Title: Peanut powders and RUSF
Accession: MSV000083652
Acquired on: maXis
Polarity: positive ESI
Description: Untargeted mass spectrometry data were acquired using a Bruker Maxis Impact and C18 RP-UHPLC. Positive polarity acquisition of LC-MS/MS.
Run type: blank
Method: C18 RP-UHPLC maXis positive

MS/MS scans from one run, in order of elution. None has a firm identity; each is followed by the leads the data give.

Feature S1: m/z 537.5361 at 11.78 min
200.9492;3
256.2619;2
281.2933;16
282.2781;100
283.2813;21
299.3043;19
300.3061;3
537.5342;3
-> [M+H]+ of C34H68N2O2; a weak lead is N-[2-(hexadecanoylamino)ethyl]hexadecanamide, CCCCCCCCCCCCCCCC(=O)NCCNC(=O)CCCCCCCCCCCCCCC or something close to it. Class: Fatty Acyls. (p = 0.68).
Structure candidates for C34H68N2O2 [M+H]+, most likely first: N-[2-(hexadecanoylamino)ethyl]hexadecanamide, CCCCCCCCCCCCCCCC(=O)NCCNC(=O)CCCCCCCCCCCCCCC: 68% | something else: 32%
Assigned peaks: 537.5342 C34H69N2O2+ (precursor) | 299.3043 C18H39N2O+ | 282.2781 C18H36NO+ | 281.2933 C18H37N2+

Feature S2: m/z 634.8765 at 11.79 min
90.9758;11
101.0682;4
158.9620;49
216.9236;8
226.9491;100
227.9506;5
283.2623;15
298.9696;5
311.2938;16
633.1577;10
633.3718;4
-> Likely inorganic or metal-containing ion. (p = 0.80)

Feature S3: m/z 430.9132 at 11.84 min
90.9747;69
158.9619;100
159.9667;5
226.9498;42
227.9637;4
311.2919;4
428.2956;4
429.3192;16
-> Likely inorganic or metal-containing ion. (p = 0.80)

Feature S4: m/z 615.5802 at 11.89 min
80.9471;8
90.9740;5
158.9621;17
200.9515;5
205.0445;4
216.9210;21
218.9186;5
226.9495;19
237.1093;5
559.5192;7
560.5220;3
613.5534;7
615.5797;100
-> Likely inorganic or metal-containing ion. (p = 0.80)

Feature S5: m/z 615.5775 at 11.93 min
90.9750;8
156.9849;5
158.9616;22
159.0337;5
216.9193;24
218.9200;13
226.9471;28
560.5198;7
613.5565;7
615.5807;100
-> Likely inorganic or metal-containing ion. (p = 0.80)

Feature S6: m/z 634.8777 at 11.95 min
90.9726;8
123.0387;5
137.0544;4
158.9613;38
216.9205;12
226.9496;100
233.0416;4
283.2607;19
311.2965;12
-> Likely inorganic or metal-containing ion. (p = 0.80)

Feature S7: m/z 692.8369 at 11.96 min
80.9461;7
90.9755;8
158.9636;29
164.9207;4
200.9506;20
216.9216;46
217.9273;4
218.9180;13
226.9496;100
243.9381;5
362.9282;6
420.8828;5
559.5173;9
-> Likely inorganic or metal-containing ion. (p = 0.80)

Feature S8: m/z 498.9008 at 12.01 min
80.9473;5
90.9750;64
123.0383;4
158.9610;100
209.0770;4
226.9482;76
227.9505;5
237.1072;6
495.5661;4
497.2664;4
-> Reads as salt cluster ion (C7H3O10F6Na6+). (p = 0.96)

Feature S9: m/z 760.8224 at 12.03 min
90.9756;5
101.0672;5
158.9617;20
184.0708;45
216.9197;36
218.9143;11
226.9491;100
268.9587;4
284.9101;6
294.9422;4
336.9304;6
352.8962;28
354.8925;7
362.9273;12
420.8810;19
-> Reads as salt cluster ion (C10H10O20ClNa12+). (p = 0.61)

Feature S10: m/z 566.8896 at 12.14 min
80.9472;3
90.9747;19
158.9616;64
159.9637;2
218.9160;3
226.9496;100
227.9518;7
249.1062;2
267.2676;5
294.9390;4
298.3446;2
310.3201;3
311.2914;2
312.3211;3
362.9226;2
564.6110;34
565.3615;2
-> Likely inorganic or metal-containing ion. (p = 0.80)

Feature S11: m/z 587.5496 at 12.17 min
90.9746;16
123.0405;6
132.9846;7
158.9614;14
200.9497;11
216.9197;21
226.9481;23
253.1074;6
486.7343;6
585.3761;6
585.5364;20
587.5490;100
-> Likely inorganic or metal-containing ion. (p = 0.80)

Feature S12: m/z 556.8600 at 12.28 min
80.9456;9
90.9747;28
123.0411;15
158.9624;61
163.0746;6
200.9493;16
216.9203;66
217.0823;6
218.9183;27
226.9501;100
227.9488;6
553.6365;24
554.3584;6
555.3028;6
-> Likely inorganic or metal-containing ion. (p = 0.80)

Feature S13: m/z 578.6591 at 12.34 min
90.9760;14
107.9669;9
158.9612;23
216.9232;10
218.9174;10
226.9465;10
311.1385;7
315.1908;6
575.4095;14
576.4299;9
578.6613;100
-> Likely inorganic or metal-containing ion. (p = 0.80)

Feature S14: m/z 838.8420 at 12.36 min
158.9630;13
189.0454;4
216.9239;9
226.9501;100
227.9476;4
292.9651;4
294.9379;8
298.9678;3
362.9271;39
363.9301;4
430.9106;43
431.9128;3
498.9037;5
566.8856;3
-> Reads as salt cluster ion (C12H8O20F6Na11+). (p = 0.89)

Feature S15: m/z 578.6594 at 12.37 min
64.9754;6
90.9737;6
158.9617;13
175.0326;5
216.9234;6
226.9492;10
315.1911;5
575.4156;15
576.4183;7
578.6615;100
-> Likely inorganic or metal-containing ion. A better scan would help confirm this. (p = 0.78)
